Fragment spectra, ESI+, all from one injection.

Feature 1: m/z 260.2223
big peaks: [106.086 [C4H12NO2+ (*N(CCO)CCO)], 88.076 [C4H10NO+ (C10H20O2 lost)], 199.169 [C12H23O2+ (C2H7NO lost)]]
mid-size peaks: [260.223 [C14H30NO3+ (precursor)], 70.066 [C4H8N+ (C10H22O3 lost)], 242.211 [C14H28NO2+ (H2O lost)]]
small peaks: [219.047, 71.086, 95.085, 81.070]
Assignment: Likely N,N-bis(2-hydroxyethyl)decanamide, CCCCCCCCCC(=O)N(CCO)CCO (C14H29NO3, [M+H]+). Class: Fatty Acyls. Observed at 286 s.
Possible structures for C14H29NO3 [M+H]+ (probability): N,N-bis(2-hydroxyethyl)decanamide, CCCCCCCCCC(=O)N(CCO)CCO: 0.77 | other: 0.23

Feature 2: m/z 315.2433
big peaks: [258.185 [C17H24NO+ (C3H7N lost)]]
mid-size peaks: [315.244 [C20H31N2O+ (precursor)], 259.189, 220.170 [C14H22NO+ (C6H9N lost)], 214.833, 57.071 [C4H9+]]
small peaks: [56.913]
Assignment: Best ion formula, uncertain: C20H31N2O+. Observed at 307 s.

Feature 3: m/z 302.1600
big peaks: [123.117 [C9H15+ (C5H9NO6 lost)], 83.049 [C5H7O+], 224.898]
mid-size peaks: [206.889, 84.045 [C4H6NO+], 278.873, 81.070 [C6H9+], 67.055 [C5H7+], 56.050 [C3H6N+], 55.055 [C4H7+]]
Assignment: Best ion formula, uncertain: C14H24NO6+. Observed at 336 s.

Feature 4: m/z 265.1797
big peaks: [265.180 [C16H25O3+ (precursor)]]
mid-size peaks: [57.070 [C4H9+], 95.086 [C7H11+ (C9H14O3 lost)], 232.268, 91.867]
Assignment: C16H25O3+; most likely C16H24O3 as [M+H]+. No structure assigned. Observed at 337 s.
Possible structures for C16H24O3 [M+H]+ (probability): Methyl 3,5-di-tert-butyl-4-hydroxybenzoate, COC(=O)c1cc(C(C)(C)C)c(O)c(C(C)(C)C)c1: 0.13 | other: 0.87

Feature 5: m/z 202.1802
big peaks: [202.180 [C11H24NO2+ (precursor)], 102.091 [C5H12NO+ (C6H12O lost)]]
mid-size peaks: [62.061 [C2H8NO+ (C9H16O lost)]]
small peaks: [123.117 [C9H15+ (C2H9NO2 lost)], 85.065 [C5H9O+ (C6H15NO lost)], 146.118, 57.070, 103.095, 84.081, 81.070]
Assignment: Tentatively 4-Hydroxy-1-(2-hydroxyethyl)-2,2,6,6-tetramethylpiperidine, CC1(C)CC(O)CC(C)(C)N1CCO (C11H23NO2, [M+H]+). Class: Piperidines. Observed at 337 s.
Possible structures for C11H23NO2 [M+H]+ (probability): 4-Hydroxy-1-(2-hydroxyethyl)-2,2,6,6-tetramethylpiperidine, CC1(C)CC(O)CC(C)(C)N1CCO: 0.51 | 1-(2-hydroxyethyl)-2,2,5,6-tetramethylpiperidin-4-ol, CC1C(O)CC(C)(C)N(CCO)C1C: 0.04 | 1-(2-hydroxyethyl)-2,2,5,5-tetramethylpiperidin-4-ol, CC1(C)CN(CCO)C(C)(C)CC1O: 0.04 | other: 0.41

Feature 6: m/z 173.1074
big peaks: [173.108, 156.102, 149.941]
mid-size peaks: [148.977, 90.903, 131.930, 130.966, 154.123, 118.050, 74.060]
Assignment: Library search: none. No confident formula. Observed at 339 s.

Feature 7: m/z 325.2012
big peaks: [209.117 [C12H17O3+ (C6H12O2 lost)], 237.112 [C13H17O4+ (C5H12O lost)]]
mid-size peaks: [269.138 [C14H21O5+ (C4H8 lost)], 153.055 [C8H9O3+ (C10H20O2 lost)], 181.050 [C9H9O4+ (C9H20O lost)], 57.071 [C4H9+], 80.948, 111.044 [C6H7O2+], 142.980, 80.080]
Assignment: C18H29O5+; most likely C18H28O5 as [M+H]+. No structure assigned. Observed at 360 s.

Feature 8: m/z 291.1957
big peaks: [249.185 [C16H25O2+ (C2H2O lost)], 291.195 [C18H27O3+ (precursor)]]
mid-size peaks: [220.170, 242.248, 250.188]
small peaks: [262.215, 57.070, 143.150, 142.921, 71.074]
Assignment: Best ion formula, uncertain: C18H27O3+. Observed at 362 s.

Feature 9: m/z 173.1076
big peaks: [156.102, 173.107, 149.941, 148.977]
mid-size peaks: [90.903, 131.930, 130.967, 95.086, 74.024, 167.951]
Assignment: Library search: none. No confident formula. Fragments with one fitting formula: 95.086 C7H11+. Observed at 373 s.

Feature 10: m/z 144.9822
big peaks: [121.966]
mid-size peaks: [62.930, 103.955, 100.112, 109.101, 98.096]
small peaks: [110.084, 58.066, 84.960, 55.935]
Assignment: Reads as inorganic or metal-containing ion. Observed at 405 s.

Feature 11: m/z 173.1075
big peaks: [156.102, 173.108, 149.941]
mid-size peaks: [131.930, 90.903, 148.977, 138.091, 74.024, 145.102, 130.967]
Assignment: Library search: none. No confident formula. Observed at 407 s.

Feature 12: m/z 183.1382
big peaks: [183.138 [C11H19O2+ (precursor)], 123.081 [C8H11O+ (C3H8O lost)], 71.013 [C3H3O2+ (C8H16 lost)], 95.086 [C7H11+ (C4H8O2 lost)]]
mid-size peaks: [113.060 [C6H9O2+ (C5H10 lost)], 99.044 [C5H7O2+ (C6H12 lost)], 67.055 [C5H7+ (C6H12O2 lost)], 57.070 [C4H9+ (C7H10O2 lost)], 165.102, 113.964]
Assignment: C11H19O2+; most likely C11H18O2 as [M+H]+. No structure assigned. A better scan would help confirm this. Observed at 412 s.
Possible structures for C11H18O2 [M+H]+ (probability): 2-hexyl-2,3-dihydropyran-4-one, CCCCCCC1CC(=O)C=CO1: 0.16 | 4-hexyl-3-hydroxycyclopent-2-en-1-one, CCCCCCC1CC(=O)C=C1O: 0.04 | 3-methyl-2-pentyl-2,3-dihydropyran-4-one, CCCCCC1OC=CC(=O)C1C: 0.04 | 2-methyl-2-pentyl-3H-pyran-4-one, CCCCCC1(C)CC(=O)C=CO1: 0.03 | other: 0.73

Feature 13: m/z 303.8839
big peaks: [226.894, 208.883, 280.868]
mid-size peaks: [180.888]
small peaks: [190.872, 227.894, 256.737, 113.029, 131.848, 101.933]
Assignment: Reads as inorganic or metal-containing ion. Observed at 414 s.

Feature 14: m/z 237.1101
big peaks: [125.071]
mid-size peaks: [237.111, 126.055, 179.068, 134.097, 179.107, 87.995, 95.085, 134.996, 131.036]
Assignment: Best ion formula, uncertain: C11H18NaO4+. This spectrum alone may not be enough to confirm it. Much of the strong signal is not assigned to this ion. Observed at 418 s.

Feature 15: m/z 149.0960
big peaks: [149.095 [C10H13O+ (precursor)], 121.028, 121.102 [C9H13+ (CO lost)], 107.086 [C8H11+ (C2H2O lost)], 105.034 [C7H5O+ (C3H8 lost)], 93.070 [C7H9+ (C3H4O lost)], 79.055 [C6H7+ (C4H6O lost)], 105.070 [C8H9+ (C2H4O lost)]]
mid-size peaks: [65.039 [C5H5+ (C5H8O lost)], 131.025]
Assignment: Composition C10H13O+; not identified further. Observed at 447 s.
Possible structures for C10H14O2 [M+H-H2O]+ (probability): Perillic acid, C=C(C)C1CC=C(C(=O)O)CC1: 0.46 | other: 0.54

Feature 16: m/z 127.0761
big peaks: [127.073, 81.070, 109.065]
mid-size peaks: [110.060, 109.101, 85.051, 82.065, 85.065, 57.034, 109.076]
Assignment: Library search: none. No confident formula. Mass differences fit H2O to 109.065, C2H2O to 85.065, CH2O2 to 81.070. Fragments with one fitting formula: 109.065 C7H9O+, 85.065 C5H9O+, 82.065 C5H8N+, 81.070 C6H9+, 57.034 C3H5O+. Observed at 447 s.

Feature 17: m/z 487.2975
big peaks: [375.172 [C21H28O4P+ (C8H16 lost)], 319.110 [C17H20O4P+ (C12H24 lost)], 57.070 [C4H9+], 263.047 [C13H12O4P+]]
mid-size peaks: [431.235 [C25H36O4P+ (C4H8 lost)], 376.175, 133.101 [C10H13+]]
small peaks: [420.206, 465.811, 166.873]
Assignment: Tentatively CC(C)(C)c1cc2c(c(C(C)(C)C)c1)OP(=O)(O)Oc1c(cc(C(C)(C)C)cc1C(C)(C)C)C2 (C29H43O4P, [M+H]+). Class: Organic phosphoric acids and derivatives. Observed at 452 s.
Possible structures for C29H43O4P [M+H]+ (probability): CC(C)(C)c1cc2c(c(C(C)(C)C)c1)OP(=O)(O)Oc1c(cc(C(C)(C)C)cc1C(C)(C)C)C2: 0.52 | CC(C)(C)c1ccc2c(C(C)(C)C)c1Cc1c(C(C)(C)C)ccc(c1C(C)(C)C)OP(=O)(O)O2: 0.04 | COP1(=O)Oc2c(cc(C(C)(C)C)cc2C(C)(C)C)-c2cc(C(C)(C)C)cc(C(C)(C)C)c2O1: 0.04 | CC(C)(C)c1cc2c(c(C(C)(C)C)c1)Cc1c(cc(C(C)(C)C)cc1C(C)(C)C)OP(=O)(O)O2: 0.04 | other: 0.36

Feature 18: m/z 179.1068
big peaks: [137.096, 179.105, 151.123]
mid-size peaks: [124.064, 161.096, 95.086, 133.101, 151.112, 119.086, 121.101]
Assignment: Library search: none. No confident formula. Mass differences fit H2O to 161.096, CO to 151.112, C2H2O to 137.096, CH2O2 to 133.101. Fragments with one fitting formula: 151.112 C10H15O+, 137.096 C9H13O+, 133.101 C10H13+, 121.101 C9H13+, 119.086 C9H11+, 95.086 C7H11+. Observed at 459 s.

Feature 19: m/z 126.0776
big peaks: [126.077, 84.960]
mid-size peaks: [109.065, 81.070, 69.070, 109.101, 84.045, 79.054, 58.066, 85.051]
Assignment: Best ion formula, uncertain: C4H8N5+. Observed at 469 s.

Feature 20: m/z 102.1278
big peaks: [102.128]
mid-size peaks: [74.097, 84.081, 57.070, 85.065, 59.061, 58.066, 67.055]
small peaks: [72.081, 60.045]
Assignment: Composition C6H16N+; not identified further. A better scan would help confirm this. Observed at 488 s.

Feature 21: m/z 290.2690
big peaks: [290.269 [C16H36NO3+ (precursor)], 220.170, 242.248 [C15H32NO+ (CH4O2 lost)]]
mid-size peaks: [71.073, 56.050 [C3H6N+], 57.070 [C4H9+], 221.176, 88.076 [C4H10NO+], 169.087, 183.943]
Assignment: Best ion formula, uncertain: C16H36NO3+. This spectrum alone may not be enough to confirm it. Observed at 492 s.
Possible structures for C16H35NO3 [M+H]+ (probability): 2-[decyl-[2-(2-hydroxyethoxy)ethyl]amino]ethanol, CCCCCCCCCCN(CCO)CCOCCO: 0.46 | other: 0.54

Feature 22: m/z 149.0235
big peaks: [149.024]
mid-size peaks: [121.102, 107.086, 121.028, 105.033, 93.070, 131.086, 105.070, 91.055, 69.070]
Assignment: Composition C8H5O3+; not identified further. Observed at 492 s.

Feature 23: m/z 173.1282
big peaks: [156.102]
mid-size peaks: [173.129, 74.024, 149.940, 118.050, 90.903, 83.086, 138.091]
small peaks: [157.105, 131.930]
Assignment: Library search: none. Candidate ion formulas, none certain: C8H17N2O2+ (52% of fragment height). The first would be C8H16N2O2 as [M+H]+. Under C8H17N2O2+: fragments: 156.102 C8H14NO2+, 138.091 C8H12NO+, 83.086 C6H11+, 74.024 C2H4NO2+. Mass differences fit NH3 to 156.102. Observed at 497 s.

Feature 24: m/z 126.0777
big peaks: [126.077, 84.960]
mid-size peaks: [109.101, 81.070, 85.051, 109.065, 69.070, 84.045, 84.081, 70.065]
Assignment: Best ion formula, uncertain: C4H8N5+. Observed at 500 s.

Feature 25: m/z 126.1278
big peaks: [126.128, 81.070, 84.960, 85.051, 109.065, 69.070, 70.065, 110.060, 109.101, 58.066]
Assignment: Composition C8H16N+; not identified further. Observed at 515 s.

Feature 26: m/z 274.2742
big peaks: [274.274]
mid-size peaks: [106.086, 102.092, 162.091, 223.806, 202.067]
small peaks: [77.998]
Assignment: Composition C16H36NO2+; not identified further. Observed at 517 s.

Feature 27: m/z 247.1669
big peaks: [124.087 [C6H10N3+ (C6H9N3 lost)]]
mid-size peaks: [57.070 [C4H9+ (C8H10N6 lost)], 149.023]
small peaks: [102.091, 109.984, 148.087 [C8H10N3+ (C4H9N3 lost)], 68.091, 107.086, 95.049, 135.118]
Assignment: Best ion formula, uncertain: C12H19N6+. Another ion of the same compound would help confirm this. Observed at 518 s.

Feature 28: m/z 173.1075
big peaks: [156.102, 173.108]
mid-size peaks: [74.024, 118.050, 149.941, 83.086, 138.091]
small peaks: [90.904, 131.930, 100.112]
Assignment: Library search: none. No confident formula. Fragments with one fitting formula: 83.086 C6H11+. Observed at 528 s.

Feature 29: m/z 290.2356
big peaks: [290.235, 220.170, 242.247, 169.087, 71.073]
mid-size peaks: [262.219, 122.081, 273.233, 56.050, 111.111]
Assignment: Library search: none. No confident formula. Observed at 530 s.

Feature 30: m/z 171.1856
big peaks: [100.112 [C6H14N+ (C4H9N lost)], 142.147]
mid-size peaks: [113.107 [C6H13N2+ (C4H10 lost)], 171.186 [C10H23N2+ (precursor)], 111.081, 72.081 [C4H10N+ (C6H13N lost)], 72.045, 86.096 [C5H12N+ (C5H11N lost)], 128.143 [C8H18N+ (C2H5N lost)], 89.071]
Assignment: C10H23N2+; most likely C10H22N2 as [M+H]+. No structure assigned. Observed at 544 s.

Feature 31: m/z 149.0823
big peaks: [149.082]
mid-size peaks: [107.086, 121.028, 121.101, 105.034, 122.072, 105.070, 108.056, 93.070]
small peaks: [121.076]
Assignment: Best ion formula, uncertain: C7H9N4+. Observed at 547 s.

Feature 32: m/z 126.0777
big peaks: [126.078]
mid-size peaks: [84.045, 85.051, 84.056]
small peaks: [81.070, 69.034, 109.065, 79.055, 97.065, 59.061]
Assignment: Composition C4H8N5+; not identified further. Observed at 561 s.

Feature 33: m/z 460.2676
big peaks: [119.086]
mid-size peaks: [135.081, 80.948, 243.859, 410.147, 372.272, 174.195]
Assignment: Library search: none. Candidate ion formulas, none certain: C24H39NNaO6+ (59% of fragment height). Fragments with one fitting formula: 135.081 C9H11O+, 119.086 C9H11+. Observed at 568 s.

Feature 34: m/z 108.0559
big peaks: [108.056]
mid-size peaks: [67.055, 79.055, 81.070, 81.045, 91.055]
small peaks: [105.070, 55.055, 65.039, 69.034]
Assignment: Best ion formula, uncertain: C5H6N3+. Observed at 601 s.

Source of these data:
Sample origin: Pseudomonas psychrophila
MS platform: Q Exactive
Study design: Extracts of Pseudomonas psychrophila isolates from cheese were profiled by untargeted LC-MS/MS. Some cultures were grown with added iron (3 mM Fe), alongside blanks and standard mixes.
Preparation in this study: Bacterial SPE extracts; C18 reversed-phase UHPLC, Thermo Q Exactive, positive polarity LC-MS/MS.
Method: C18 RP, positive, Q Exactive
Treatment: 3 mM iron added
Dose: 3 mM
Project: Pseudomonas psychrophila strain JB418 W and M
Tags: bacteria, cheese culture
Repository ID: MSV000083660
